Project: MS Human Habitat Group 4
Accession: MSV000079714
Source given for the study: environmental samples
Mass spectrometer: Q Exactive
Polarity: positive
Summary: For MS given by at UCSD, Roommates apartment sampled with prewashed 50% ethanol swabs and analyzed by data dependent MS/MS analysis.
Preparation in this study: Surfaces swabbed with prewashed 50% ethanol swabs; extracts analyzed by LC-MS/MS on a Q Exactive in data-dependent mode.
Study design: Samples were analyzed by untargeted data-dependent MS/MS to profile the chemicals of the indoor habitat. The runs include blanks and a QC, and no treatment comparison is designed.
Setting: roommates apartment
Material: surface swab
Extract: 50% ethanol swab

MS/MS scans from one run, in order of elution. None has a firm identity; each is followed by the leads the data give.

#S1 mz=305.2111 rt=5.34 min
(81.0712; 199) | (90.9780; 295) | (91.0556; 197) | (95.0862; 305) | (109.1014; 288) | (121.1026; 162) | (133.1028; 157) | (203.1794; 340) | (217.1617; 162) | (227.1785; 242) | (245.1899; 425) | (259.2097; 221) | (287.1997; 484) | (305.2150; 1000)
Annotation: Precursor loses C2H4O2 to 245.1899. By mass alone: 109.1014 C8H13+, 95.0862 C7H11+.

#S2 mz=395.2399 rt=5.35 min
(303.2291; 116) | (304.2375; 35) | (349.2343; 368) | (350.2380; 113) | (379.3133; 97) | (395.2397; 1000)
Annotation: Best ion formula, uncertain: C20H36NaO6+. Confidence 0.67.
Peaks: 395.2397 precursor | 349.2343 C19H34NaO4+ | 303.2291 C18H32NaO2+

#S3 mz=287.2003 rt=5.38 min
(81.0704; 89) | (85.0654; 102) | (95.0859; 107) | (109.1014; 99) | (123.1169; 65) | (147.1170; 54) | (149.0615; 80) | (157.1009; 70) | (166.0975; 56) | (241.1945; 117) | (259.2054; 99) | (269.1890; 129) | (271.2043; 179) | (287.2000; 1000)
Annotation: Composition C19H27O2+; not identified further. May be an in-source fragment.

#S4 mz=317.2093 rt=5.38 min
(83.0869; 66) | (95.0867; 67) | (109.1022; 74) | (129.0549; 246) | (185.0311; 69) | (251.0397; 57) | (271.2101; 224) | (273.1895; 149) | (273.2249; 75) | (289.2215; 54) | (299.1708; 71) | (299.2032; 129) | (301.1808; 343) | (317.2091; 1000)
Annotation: Best ion formula, uncertain: C18H30NaO3+. This scan alone may not settle the call.

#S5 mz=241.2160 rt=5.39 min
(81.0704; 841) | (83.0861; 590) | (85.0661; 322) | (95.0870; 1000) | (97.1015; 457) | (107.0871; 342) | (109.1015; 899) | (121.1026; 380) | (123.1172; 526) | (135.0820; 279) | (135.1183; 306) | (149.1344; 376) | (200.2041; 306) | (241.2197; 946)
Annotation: By mass alone: 123.1172 C9H15+, 109.1015 C8H13+, 97.1015 C7H13+, 83.0861 C6H11+, 81.0704 C6H9+.

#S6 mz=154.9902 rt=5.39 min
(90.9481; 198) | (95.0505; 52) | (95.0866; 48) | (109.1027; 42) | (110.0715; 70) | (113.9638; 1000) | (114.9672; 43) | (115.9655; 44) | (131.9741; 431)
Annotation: Reads as inorganic or metal-containing ion. Confidence 0.80.

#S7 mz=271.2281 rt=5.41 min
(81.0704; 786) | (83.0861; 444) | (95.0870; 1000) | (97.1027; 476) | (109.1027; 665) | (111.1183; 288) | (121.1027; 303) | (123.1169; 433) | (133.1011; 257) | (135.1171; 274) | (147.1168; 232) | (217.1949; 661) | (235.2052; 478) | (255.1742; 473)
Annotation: C16H31O3+; most likely C16H30O3 as [M+H]+. No structure assigned.

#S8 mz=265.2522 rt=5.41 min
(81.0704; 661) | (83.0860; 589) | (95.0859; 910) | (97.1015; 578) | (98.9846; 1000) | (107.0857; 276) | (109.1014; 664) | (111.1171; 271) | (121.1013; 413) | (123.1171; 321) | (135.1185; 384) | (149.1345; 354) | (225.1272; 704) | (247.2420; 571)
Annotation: Precursor loses H2O to 247.2420. By mass alone: 123.1171 C9H15+, 121.1013 C9H13+, 111.1171 C8H15+, 109.1014 C8H13+, 107.0857 C8H11+, 97.1015 C7H13+, 95.0859 C7H11+, 83.0860 C6H11+, 81.0704 C6H9+.

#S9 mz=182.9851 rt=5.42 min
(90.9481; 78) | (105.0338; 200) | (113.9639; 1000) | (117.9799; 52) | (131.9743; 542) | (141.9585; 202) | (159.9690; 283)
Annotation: Reads as inorganic or metal-containing ion. Confidence 0.80.

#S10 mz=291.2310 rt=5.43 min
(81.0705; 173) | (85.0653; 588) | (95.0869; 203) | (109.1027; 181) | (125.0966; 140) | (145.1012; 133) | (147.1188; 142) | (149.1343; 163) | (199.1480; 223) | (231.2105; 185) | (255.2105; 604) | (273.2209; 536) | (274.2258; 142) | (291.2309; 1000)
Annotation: Tentative formulas, best first: C19H31O2+ 0.95. If right, neutral C19H30O2, [M+H]+. Assuming C19H31O2+: peaks explained: 273.2209 C19H29O+, 255.2105 C19H27+, 231.2105 C17H27+, 145.1012 C11H13+, 125.0966 C8H13O+, 85.0653 C5H9O+, 81.0705 C6H9+. Precursor loses H2O to 273.2209, 2 H2O to 255.2105, C2H4O2 to 231.2105.

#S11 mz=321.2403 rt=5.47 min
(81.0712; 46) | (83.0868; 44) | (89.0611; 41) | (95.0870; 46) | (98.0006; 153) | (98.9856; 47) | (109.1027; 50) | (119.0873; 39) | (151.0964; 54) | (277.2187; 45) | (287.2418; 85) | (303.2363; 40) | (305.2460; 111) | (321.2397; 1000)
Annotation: Best ion formula, uncertain: C18H34NaO3+. This scan alone may not settle the call.

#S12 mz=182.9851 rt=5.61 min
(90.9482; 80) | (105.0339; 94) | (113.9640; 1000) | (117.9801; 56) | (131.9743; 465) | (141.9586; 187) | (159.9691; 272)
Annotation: Reads as inorganic or metal-containing ion. Confidence 0.80.

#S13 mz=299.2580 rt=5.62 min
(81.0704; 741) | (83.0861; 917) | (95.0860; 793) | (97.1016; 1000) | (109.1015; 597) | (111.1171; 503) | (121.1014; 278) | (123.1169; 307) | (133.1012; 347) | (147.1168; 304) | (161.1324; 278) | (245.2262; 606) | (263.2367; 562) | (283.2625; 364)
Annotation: C18H35O3+; most likely C18H34O3 as [M+H]+. No structure assigned. Confidence 0.80.
Possible structures for C18H34O3 [M+H]+ (probability): FA 18:1+1O, CCCCCCCCC1OC1CCCCCCCC(=O)O, p=31% | 10-Oxooctadecanoic acid, CCCCCCCCC(=O)CCCCCCCCC(=O)O, p=5% | 12-Oxooctadecanoic acid, CCCCCCC(=O)CCCCCCCCCCC(=O)O, p=4% | something else, p=60%
Peaks: 263.2367 C18H31O+ | 245.2262 C18H29+ | 161.1324 C12H17+ | 147.1168 C11H15+ | 133.1012 C10H13+ | 123.1169 C9H15+ | 121.1014 C9H13+ | 111.1171 C8H15+ | 109.1015 C8H13+ | 97.1016 C7H13+ | 95.0860 C7H11+ | 83.0861 C6H11+ | 81.0704 C6H9+

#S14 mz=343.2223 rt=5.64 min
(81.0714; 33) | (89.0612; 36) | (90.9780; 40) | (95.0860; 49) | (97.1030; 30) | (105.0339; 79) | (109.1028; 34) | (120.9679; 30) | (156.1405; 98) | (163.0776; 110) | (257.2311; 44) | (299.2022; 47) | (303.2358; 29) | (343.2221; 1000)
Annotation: By mass alone: 95.0860 C7H11+.

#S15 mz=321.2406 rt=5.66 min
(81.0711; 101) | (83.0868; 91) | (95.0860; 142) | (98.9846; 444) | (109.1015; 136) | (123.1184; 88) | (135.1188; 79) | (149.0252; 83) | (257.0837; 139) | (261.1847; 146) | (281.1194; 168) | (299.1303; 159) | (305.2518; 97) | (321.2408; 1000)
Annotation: Best ion formula, uncertain: C18H34NaO3+. This scan alone may not settle the call.

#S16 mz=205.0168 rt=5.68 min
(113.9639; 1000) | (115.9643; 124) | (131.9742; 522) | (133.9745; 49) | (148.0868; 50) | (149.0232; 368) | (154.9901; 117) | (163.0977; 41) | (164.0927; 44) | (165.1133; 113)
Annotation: Reads as iron adduct ion (FeC7H9N4+). Confidence 0.77.

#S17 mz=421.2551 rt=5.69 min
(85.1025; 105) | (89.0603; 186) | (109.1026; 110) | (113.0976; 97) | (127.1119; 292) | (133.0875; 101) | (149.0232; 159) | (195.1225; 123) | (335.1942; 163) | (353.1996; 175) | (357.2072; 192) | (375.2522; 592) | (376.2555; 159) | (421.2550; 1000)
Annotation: Precursor loses CH2O2 to 375.2522. By mass alone: 127.1119 C8H15O+, 89.0603 C4H9O2+.

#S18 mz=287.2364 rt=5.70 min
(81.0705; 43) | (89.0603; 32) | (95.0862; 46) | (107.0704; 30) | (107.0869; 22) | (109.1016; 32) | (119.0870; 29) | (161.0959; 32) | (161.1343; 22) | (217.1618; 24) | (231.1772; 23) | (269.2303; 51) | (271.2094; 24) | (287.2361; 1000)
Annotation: Composition C20H31O+; not identified further.

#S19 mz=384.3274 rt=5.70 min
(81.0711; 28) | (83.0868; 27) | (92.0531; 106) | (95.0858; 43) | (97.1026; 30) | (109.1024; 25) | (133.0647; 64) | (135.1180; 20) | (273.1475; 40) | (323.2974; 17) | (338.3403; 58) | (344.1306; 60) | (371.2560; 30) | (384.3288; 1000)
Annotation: By mass alone: 95.0858 C7H11+.

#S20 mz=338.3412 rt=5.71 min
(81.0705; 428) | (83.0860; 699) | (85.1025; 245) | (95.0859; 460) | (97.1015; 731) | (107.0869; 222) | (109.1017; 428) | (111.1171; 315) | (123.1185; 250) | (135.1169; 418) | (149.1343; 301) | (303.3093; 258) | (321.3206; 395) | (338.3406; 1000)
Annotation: Tentative formulas, best first: C22H44NO+ 0.44. By mass alone: 135.1169 C10H15+, 111.1171 C8H15+, 109.1017 C8H13+, 97.1015 C7H13+, 95.0859 C7H11+, 83.0860 C6H11+, 81.0705 C6H9+.

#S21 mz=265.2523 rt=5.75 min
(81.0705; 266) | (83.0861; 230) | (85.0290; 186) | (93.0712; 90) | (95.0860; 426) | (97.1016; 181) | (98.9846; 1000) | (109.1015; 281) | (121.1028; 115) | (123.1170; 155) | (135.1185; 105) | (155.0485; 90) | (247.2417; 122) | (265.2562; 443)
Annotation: Composition C18H33O+; not identified further. This scan alone may not settle the call. Confidence 0.98.
Peaks: 265.2562 precursor | 247.2417 C18H31+ | 123.1170 C9H15+ | 109.1015 C8H13+ | 97.1016 C7H13+ | 95.0860 C7H11+ | 83.0861 C6H11+ | 81.0705 C6H9+

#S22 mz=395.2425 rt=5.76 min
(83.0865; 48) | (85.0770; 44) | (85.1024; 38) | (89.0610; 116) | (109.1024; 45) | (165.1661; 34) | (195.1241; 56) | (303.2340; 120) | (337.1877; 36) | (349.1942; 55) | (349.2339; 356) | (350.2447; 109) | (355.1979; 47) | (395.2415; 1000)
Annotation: Best ion formula, uncertain: C20H36NaO6+.

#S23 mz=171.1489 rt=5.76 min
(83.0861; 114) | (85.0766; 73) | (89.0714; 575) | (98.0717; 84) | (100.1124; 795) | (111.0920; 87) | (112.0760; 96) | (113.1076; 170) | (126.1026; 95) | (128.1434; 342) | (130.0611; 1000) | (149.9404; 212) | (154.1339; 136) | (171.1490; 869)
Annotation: Best ion formula, uncertain: C9H19N2O+. Confidence 0.64.
Peaks: 171.1490 precursor | 128.1434 C8H18N+ | 113.1076 C6H13N2+ | 112.0760 C6H10NO+ | 111.0920 C6H11N2+ | 100.1124 C6H14N+ | 89.0714 C3H9N2O+ | 85.0766 C4H9N2+ | 83.0861 C6H11+

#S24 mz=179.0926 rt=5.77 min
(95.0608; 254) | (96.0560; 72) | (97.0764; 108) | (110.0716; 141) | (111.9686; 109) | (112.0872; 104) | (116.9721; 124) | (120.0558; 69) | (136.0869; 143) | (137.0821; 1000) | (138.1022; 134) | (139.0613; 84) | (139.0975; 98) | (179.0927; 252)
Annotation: C8H11N4O+; most likely C8H10N4O as [M+H]+. No structure assigned. Confidence 0.83.
Peaks: 179.0927 precursor | 139.0613 C5H7N4O+ | 137.0821 C6H9N4+ | 136.0869 C7H10N3+ | 120.0558 C6H6N3+ | 112.0872 C5H10N3+ | 110.0716 C5H8N3+ | 97.0764 C5H9N2+ | 96.0560 C4H6N3+ | 95.0608 C5H7N2+

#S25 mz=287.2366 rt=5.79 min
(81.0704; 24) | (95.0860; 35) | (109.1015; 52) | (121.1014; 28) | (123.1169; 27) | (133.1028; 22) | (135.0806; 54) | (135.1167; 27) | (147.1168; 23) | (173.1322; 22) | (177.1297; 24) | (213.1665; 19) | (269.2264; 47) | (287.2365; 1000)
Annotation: Composition C20H31O+; not identified further.

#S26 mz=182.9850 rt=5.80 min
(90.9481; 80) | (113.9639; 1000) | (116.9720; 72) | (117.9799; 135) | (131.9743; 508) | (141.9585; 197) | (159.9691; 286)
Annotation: Reads as inorganic or metal-containing ion. Confidence 0.80.

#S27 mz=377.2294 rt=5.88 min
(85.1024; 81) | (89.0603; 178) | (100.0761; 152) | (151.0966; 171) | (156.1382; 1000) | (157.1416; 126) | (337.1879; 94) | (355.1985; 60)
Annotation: By mass alone: 100.0761 C5H10NO+, 89.0603 C4H9O2+.

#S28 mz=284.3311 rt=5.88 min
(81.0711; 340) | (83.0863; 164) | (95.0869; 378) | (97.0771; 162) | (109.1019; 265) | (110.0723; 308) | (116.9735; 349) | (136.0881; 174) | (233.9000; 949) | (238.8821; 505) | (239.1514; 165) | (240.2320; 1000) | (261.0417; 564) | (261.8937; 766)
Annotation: By mass alone: 83.0863 C6H11+.

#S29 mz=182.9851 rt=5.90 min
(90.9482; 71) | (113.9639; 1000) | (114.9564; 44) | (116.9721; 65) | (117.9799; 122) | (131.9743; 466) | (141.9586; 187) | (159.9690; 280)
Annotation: Reads as inorganic or metal-containing ion. Confidence 0.80.
